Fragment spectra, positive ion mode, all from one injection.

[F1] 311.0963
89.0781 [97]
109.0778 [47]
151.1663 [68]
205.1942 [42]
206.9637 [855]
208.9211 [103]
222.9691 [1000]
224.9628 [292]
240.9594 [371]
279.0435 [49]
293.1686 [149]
Reads as siloxane background ion. This scan alone may not settle the call. Eluted at 14.3 min.

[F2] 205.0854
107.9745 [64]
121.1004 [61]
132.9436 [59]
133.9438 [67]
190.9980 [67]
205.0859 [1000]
Best ion formula, uncertain: C12H13O3+. This scan alone may not settle the call. Eluted at 14.5 min.

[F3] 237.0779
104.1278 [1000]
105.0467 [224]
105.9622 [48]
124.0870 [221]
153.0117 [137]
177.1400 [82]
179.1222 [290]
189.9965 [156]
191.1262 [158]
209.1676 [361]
Best ion formula, uncertain: C12H14ClN2O+. This scan alone may not settle the call. Much of the strong signal is not assigned to this ion. Eluted at 14.2 min.

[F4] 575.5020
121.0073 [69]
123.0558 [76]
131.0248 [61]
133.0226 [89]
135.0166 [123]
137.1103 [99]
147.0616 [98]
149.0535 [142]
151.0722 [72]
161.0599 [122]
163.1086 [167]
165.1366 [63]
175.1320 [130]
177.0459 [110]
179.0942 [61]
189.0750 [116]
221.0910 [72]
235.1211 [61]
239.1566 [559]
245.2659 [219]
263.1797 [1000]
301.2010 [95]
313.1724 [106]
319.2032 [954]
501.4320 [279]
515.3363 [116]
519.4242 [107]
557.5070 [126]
Best ion formula, uncertain: C37H67O4+. Eluted at 15.0 min.

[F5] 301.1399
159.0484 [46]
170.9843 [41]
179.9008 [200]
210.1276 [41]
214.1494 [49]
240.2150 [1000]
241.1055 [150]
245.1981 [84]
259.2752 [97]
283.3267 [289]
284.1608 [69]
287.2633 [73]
Composition C16H22NaO4+; not identified further. Another ion of the same compound would help confirm this. Eluted at 14.8 min.

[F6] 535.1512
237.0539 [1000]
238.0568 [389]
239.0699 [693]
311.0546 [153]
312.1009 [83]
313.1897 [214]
Tentative formulas, best first: C20H31N4O9S2+, score 0.11. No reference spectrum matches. Eluted at 14.3 min.

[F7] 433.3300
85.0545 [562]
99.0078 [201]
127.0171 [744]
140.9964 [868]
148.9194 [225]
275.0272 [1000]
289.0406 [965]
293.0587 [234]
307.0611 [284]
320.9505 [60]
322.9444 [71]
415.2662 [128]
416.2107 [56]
Best ion formula, uncertain: C27H45O4+. Much of the strong signal is not assigned to this ion. Eluted at 14.6 min.

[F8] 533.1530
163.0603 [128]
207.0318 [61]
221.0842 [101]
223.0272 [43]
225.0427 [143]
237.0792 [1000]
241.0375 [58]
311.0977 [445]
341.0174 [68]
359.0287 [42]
Tentative formulas, best first: C20H29N4O11S+, score 0.31. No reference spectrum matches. Eluted at 14.2 min.

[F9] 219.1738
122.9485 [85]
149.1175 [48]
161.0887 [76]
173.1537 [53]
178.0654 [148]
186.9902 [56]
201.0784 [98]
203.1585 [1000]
Best ion formula, uncertain: C15H23O+. This scan alone may not settle the call. Much of the strong signal is not assigned to this ion. Eluted at 14.1 min.

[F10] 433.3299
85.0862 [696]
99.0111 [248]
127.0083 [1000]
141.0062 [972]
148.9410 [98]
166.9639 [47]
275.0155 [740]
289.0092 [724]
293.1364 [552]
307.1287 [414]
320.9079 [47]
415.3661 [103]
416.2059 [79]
Best ion formula, uncertain: C27H45O4+. This scan alone may not settle the call. Much of the strong signal is not assigned to this ion. Eluted at 14.2 min.

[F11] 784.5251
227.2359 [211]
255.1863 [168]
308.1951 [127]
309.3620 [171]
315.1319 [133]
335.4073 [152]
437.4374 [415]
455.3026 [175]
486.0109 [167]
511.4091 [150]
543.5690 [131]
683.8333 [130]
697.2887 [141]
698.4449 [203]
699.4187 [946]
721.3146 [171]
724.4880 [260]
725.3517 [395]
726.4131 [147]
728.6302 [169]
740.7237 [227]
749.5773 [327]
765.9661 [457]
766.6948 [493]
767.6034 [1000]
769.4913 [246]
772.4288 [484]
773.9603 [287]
Best ion formula, uncertain: C48H70N3O6+. Another ion of the same compound would help confirm this. Eluted at 14.2 min.

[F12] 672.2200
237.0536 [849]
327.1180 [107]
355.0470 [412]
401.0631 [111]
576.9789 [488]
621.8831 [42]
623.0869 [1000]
Reads as siloxane background ion. This scan alone may not settle the call. Eluted at 14.4 min.

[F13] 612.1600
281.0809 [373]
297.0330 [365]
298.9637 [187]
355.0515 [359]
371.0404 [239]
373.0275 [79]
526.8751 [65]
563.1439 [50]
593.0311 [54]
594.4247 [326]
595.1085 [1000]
Reads as siloxane background ion. This scan alone may not settle the call. Eluted at 14.3 min.

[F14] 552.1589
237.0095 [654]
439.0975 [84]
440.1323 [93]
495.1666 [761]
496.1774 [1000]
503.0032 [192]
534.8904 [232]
Reads as siloxane background ion. This scan alone may not settle the call. Eluted at 15.0 min.

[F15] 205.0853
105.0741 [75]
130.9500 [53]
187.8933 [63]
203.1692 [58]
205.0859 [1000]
Best ion formula, uncertain: C12H13O3+. This scan alone may not settle the call. Eluted at 14.8 min.

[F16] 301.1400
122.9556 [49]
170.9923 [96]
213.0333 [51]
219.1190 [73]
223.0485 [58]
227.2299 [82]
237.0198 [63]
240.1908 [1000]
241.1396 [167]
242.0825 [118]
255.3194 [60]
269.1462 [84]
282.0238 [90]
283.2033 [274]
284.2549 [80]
Composition C16H22NaO4+; not identified further. Another ion of the same compound would help confirm this. Eluted at 14.5 min.

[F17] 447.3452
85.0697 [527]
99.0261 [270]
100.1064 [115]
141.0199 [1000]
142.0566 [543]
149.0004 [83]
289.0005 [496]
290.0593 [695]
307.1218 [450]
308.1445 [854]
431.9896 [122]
Best ion formula, uncertain: C28H47O4+. This scan alone may not settle the call. Much of the strong signal is not assigned to this ion. Eluted at 15.1 min.

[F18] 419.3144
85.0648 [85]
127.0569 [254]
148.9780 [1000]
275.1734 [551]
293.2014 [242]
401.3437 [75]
Best ion formula, uncertain: C26H43O4+. This scan alone may not settle the call. Much of the strong signal is not assigned to this ion. Eluted at 14.6 min.

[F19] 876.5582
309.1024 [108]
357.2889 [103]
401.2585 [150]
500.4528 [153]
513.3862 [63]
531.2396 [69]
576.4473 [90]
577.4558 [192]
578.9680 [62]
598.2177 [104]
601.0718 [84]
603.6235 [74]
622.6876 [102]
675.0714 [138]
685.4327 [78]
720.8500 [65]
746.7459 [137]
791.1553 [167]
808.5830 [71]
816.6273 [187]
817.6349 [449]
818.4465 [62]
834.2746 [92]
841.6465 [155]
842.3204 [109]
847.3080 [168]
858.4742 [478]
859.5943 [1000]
Best ion formula, uncertain: C45H83NO13P+. This scan alone may not settle the call. Much of the strong signal is not assigned to this ion. Eluted at 14.9 min.

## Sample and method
Species: Homo sapiens
Acquired on: LTQ Velos ETD
Preparation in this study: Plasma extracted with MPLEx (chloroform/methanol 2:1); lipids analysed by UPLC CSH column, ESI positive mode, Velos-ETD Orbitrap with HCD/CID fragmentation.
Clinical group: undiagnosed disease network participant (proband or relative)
Material: blood plasma
Method: LC-MS/MS lipidomics, positive mode
Dataset: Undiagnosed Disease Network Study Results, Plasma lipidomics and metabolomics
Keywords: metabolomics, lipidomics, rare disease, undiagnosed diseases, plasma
